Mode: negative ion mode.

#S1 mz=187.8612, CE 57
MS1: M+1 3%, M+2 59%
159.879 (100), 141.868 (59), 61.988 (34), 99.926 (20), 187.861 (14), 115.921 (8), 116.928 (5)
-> Likely inorganic or metal-containing ion. It comes off at 3.6 min.

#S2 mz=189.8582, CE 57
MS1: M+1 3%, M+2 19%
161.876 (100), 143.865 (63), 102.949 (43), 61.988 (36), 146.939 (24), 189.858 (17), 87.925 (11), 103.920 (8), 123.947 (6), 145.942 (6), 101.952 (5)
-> Likely inorganic or metal-containing ion. It comes off at 3.6 min.

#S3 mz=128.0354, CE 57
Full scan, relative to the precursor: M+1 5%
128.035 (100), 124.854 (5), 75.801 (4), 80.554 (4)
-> Best ion formula, uncertain: C5H6NO3-. This scan alone may not settle the call. It comes off at 3.7 min.

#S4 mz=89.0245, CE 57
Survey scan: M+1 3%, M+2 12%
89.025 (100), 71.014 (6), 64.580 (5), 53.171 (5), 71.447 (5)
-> Ion formula C3H5O3-; adduct and structure open. This scan alone may not settle the call. It comes off at 3.7 min.

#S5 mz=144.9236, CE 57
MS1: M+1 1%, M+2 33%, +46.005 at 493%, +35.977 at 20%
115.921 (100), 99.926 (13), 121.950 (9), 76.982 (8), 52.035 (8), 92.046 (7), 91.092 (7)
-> Likely inorganic or metal-containing ion. It comes off at 3.7 min.

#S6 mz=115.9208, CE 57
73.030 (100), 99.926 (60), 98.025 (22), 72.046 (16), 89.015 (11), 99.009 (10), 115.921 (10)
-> No confident match or formula. The spectrum may be mixed. It comes off at 3.7 min.

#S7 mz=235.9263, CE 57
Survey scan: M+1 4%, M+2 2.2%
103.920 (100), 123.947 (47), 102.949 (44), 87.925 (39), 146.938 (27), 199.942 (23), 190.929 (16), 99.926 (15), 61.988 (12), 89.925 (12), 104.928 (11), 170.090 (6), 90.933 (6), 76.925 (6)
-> Likely inorganic or metal-containing ion. It comes off at 3.7 min.

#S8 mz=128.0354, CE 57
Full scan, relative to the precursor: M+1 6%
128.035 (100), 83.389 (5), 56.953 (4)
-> Best ion formula, uncertain: C5H6NO3-. This scan alone may not settle the call. It comes off at 3.7 min.

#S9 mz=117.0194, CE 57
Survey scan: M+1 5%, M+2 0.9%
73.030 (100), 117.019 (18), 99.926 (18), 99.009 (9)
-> Likely Succinic acid, O=C(O)CCC(=O)O (C4H6O4, [M-H]-). It comes off at 3.7 min.
Ranked candidates for C4H6O4 [M-H]-: Succinic acid, O=C(O)CCC(=O)O: 75%; something else: 25%
Peaks: 73.030 C3H5O2-; 99.009 C4H3O3-; 117.019 precursor

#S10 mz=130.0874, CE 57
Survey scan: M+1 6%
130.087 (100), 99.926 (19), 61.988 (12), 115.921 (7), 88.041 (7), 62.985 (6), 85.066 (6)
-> Ion formula C6H12NO2-; adduct and structure open. This scan alone may not settle the call. It comes off at 3.8 min.

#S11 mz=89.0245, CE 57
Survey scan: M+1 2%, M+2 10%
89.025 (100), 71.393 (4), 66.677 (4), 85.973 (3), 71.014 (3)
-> Ion formula C3H5O3-; adduct and structure open. This scan alone may not settle the call. It comes off at 3.8 min.

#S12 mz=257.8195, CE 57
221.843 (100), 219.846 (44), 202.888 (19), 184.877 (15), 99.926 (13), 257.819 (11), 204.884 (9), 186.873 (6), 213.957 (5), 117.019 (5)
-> Likely inorganic or metal-containing ion. It comes off at 3.8 min.

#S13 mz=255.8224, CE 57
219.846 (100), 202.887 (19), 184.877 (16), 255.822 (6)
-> Likely inorganic or metal-containing ion. It comes off at 3.8 min.

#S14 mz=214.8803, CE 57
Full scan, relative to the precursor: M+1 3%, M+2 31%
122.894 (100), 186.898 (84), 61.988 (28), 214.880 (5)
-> Likely inorganic or metal-containing ion. It comes off at 3.8 min.

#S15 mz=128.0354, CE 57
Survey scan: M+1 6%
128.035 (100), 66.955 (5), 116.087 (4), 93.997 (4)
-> Ion formula C5H6NO3-; adduct and structure open. It comes off at 3.8 min.

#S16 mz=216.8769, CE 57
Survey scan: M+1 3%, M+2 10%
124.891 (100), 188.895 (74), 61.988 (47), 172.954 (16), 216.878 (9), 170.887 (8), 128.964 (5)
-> Likely inorganic or metal-containing ion. It comes off at 3.8 min.

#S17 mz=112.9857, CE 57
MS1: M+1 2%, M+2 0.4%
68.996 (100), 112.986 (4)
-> Tentatively Trifluoroacetic acid, O=C(O)C(F)(F)F (C2HF3O2, [M-H]-). Likely class: Carboxylic acids and derivatives. This scan alone may not settle the call. It comes off at 3.9 min.
Ranked candidates for C2HF3O2 [M-H]-: Trifluoroacetic acid, O=C(O)C(F)(F)F: 55%; 2,2-difluoro-2-hydroxyacetyl fluoride, O=C(F)C(O)(F)F: 6%; difluoromethyl carbonofluoridate, O=C(F)OC(F)F: 3%; something else: 36%
Peaks: 68.996 CF3-; 112.986 precursor

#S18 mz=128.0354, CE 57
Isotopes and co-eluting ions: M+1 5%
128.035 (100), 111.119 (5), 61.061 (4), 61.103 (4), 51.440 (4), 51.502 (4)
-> Best ion formula, uncertain: C5H6NO3-. This scan alone may not settle the call. It comes off at 3.9 min.

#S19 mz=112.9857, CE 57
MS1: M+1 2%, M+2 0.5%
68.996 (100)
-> Tentatively Trifluoroacetic acid, O=C(O)C(F)(F)F (C2HF3O2, [M-H]-). Likely class: Carboxylic acids and derivatives. This scan alone may not settle the call. It comes off at 3.9 min.
Ranked candidates for C2HF3O2 [M-H]-: Trifluoroacetic acid, O=C(O)C(F)(F)F: 55%; 2,2-difluoro-2-hydroxyacetyl fluoride, O=C(F)C(O)(F)F: 6%; difluoromethyl carbonofluoridate, O=C(F)OC(F)F: 3%; something else: 36%
Peaks: 68.996 CF3-

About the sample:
Organism listed for the study: Eggerthella lenta
MS platform: Thermo Q Exactive HF hybrid Orbitrap
Sample: strain: 2243; sample: R_2243_TP4i_2; arg group: R; time: 56; chromatography: HILIC; ACQUITY UPLC BEH Amide (150 x 2.1mm,1.7um)
Dataset: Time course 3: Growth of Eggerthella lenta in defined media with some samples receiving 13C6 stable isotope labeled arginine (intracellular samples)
